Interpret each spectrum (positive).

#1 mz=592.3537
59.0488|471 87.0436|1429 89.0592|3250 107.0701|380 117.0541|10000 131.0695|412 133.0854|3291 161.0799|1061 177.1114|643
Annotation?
Likely COC(=O)COCCOCCOCCOCCOCCOCCOCCOCCOCCOCCOCCO (C25H50O14, [M+NH4]+). Class: Carboxylic acids and derivatives. Observed at 4.6 min.
Ranked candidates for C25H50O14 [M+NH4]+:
  COC(=O)COCCOCCOCCOCCOCCOCCOCCOCCOCCOCCOCCO 0.73
  none of these 0.27
Peaks:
  177.1114 C8H17O4+ from *CCOCCOCCOCCO
  161.0799 C7H13O4+
  133.0854 C6H13O3+ from *CCOCCOCCO
  131.0695 C6H11O3+
  117.0541 C5H9O3+
  89.0592 C4H9O2+ from *CCOCCO
  87.0436 C4H7O2+
  59.0488 C3H7O+

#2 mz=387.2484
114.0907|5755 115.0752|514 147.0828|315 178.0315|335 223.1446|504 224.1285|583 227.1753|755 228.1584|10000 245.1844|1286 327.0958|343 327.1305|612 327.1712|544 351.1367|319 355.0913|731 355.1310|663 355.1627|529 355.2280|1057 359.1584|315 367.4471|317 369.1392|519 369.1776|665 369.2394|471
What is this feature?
Ion C19H35N2O6+, likely [M+H]+ of C19H34N2O6; structure open. This scan alone may not settle the call. Observed at 4.7 min.
Ranked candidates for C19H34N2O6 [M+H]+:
  COC(=O)CCCCCNC(=O)CCCCCNC(=O)CCCCC(=O)O (in silico) 0.15
  none of these 0.85
Peaks:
  245.1844 C12H25N2O3+ (loss of C7H10O3)
  228.1584 C12H22NO3+ (loss of C7H13NO3)
  227.1753 C12H23N2O2+ (loss of C7H12O4)
  115.0752 C6H11O2+
  114.0907 C6H12NO+

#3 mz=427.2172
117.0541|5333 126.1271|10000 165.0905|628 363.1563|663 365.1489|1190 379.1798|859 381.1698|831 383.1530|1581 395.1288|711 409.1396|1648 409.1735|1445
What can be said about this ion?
Best ion formula, uncertain: C18H35O11+. This scan alone may not settle the call. Observed at 4.7 min.

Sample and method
Source given for the study: environmental samples
MS platform: LTQ Orbitrap Elite
This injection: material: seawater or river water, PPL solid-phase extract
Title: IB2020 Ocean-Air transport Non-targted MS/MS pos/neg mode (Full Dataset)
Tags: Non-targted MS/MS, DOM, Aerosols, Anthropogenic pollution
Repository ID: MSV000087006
